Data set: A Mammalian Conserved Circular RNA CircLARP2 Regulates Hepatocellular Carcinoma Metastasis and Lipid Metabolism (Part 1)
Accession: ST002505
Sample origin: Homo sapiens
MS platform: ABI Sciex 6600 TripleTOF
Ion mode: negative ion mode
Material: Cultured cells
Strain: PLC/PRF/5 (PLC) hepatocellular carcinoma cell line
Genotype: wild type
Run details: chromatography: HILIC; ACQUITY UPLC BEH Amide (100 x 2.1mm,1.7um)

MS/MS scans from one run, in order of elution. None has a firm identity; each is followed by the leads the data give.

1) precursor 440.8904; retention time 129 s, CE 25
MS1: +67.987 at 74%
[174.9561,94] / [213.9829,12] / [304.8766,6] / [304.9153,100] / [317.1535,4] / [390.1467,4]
Likely inorganic or metal-containing ion. A better scan would help confirm this. Estimated probability 0.78.

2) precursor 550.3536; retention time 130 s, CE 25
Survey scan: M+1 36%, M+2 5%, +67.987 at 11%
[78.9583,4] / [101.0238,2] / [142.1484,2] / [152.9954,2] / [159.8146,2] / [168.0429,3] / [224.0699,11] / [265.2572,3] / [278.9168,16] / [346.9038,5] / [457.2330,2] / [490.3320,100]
A weak lead: LPC O-18:2, C26H52NO6P, [M+HCOO]-. Estimated probability 0.50.
Assigned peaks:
m/z 224.0699 C7H15NO5P-
m/z 490.3320 C25H49NO6P-

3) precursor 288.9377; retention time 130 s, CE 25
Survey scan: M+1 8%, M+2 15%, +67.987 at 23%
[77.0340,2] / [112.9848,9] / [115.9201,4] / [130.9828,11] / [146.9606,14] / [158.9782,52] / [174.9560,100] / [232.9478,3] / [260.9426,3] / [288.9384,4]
Likely inorganic or metal-containing ion. Estimated probability 0.80.

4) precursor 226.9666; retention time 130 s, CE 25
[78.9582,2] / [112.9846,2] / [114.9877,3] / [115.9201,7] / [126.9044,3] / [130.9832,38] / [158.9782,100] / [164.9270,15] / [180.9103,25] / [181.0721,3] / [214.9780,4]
Likely inorganic or metal-containing ion. Estimated probability 0.80. The spectrum may be mixed.

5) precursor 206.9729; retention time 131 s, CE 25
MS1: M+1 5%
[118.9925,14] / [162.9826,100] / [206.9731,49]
Likely inorganic or metal-containing ion. Estimated probability 0.80.

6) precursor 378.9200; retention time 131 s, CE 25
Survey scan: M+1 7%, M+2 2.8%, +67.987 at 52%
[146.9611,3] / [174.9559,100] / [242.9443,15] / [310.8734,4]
Likely inorganic or metal-containing ion. Estimated probability 0.80.

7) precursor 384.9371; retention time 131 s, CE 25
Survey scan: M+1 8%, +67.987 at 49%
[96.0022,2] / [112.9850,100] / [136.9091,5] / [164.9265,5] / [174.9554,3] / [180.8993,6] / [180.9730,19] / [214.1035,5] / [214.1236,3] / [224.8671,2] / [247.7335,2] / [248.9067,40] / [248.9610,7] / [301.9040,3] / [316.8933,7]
Likely inorganic or metal-containing ion. Estimated probability 0.80.

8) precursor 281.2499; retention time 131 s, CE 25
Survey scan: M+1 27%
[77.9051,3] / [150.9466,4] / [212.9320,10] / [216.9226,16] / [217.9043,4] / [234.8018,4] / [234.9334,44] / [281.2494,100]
The ion is C18H33O2-. May be an in-source fragment.

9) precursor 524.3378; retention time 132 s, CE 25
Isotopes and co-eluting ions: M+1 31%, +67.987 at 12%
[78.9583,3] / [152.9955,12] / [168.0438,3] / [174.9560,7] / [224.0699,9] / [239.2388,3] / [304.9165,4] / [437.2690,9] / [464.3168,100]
Likely formula C24H50NO6P ([M+HCOO]-, ion C25H51NO8P-). Estimated probability 0.98.
Assigned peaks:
m/z 152.9955 C3H6O5P-
m/z 224.0699 C7H15NO5P-
m/z 437.2690 C21H42O7P-
m/z 464.3168 C23H47NO6P-

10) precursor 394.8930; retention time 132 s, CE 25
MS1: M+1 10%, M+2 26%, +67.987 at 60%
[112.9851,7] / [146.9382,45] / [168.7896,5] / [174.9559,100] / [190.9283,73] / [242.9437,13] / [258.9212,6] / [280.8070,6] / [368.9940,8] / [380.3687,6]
Likely inorganic or metal-containing ion. Estimated probability 0.80.

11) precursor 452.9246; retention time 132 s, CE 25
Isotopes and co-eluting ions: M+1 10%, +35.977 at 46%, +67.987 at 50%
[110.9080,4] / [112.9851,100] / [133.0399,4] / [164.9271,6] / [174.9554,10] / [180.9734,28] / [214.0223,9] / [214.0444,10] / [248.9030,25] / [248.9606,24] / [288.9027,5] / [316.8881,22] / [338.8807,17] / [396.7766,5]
Likely inorganic or metal-containing ion. Estimated probability 0.80.

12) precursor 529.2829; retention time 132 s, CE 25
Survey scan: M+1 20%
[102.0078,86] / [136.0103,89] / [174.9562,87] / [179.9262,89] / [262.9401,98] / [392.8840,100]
Best ion formula, uncertain: C30H41O8-. A better scan would help confirm this. Much of the strong signal is not assigned to this ion.

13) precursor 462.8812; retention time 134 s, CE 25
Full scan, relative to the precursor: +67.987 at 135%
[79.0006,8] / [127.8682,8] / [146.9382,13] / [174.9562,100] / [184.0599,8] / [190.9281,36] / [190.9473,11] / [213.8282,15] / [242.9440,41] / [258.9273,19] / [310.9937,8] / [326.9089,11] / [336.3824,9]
Likely inorganic or metal-containing ion. Estimated probability 0.80.

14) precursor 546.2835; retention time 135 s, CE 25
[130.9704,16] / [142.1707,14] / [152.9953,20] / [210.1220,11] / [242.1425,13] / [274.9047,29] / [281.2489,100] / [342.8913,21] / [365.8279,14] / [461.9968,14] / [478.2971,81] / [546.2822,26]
Best ion formula, uncertain: C24H46NNaO9P-. Another ion of the same compound would help confirm this.

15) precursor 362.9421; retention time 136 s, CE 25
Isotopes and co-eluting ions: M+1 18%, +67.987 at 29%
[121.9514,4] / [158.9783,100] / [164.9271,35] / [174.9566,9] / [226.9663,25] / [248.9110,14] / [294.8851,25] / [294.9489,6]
Likely inorganic or metal-containing ion. Estimated probability 0.80.

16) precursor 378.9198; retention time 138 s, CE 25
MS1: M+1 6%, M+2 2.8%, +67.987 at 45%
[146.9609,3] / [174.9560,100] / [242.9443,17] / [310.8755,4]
Likely inorganic or metal-containing ion. Estimated probability 0.80.

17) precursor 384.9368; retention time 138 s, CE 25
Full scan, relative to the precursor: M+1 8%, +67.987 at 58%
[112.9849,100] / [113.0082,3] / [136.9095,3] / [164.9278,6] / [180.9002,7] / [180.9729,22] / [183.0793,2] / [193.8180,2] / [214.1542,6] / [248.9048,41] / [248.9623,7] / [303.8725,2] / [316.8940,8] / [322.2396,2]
Likely inorganic or metal-containing ion. Estimated probability 0.80.

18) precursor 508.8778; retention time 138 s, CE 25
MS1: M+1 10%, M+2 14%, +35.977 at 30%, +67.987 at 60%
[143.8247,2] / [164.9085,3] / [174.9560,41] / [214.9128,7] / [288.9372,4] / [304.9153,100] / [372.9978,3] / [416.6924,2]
Likely inorganic or metal-containing ion. Estimated probability 0.80.

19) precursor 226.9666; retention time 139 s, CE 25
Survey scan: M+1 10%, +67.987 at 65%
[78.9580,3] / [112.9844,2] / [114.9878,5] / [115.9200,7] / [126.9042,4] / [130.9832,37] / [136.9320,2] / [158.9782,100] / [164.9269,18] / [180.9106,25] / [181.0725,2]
Likely inorganic or metal-containing ion. Estimated probability 0.80.

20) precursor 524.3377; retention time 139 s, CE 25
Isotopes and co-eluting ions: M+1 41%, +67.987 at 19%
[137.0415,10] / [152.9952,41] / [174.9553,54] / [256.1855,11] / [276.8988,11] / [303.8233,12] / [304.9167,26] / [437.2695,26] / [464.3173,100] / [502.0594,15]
The ion is C25H51NO8P-. A better scan would help confirm this.

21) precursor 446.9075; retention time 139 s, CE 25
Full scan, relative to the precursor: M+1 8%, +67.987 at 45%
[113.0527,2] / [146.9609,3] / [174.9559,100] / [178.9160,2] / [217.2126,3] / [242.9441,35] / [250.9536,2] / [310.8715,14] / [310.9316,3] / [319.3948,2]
Likely inorganic or metal-containing ion. Estimated probability 0.80.

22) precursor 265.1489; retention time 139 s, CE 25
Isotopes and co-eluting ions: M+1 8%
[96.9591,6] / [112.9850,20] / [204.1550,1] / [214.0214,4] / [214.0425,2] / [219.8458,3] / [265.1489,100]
Best ion formula, uncertain: C12H25O4S-. A better scan would help confirm this.
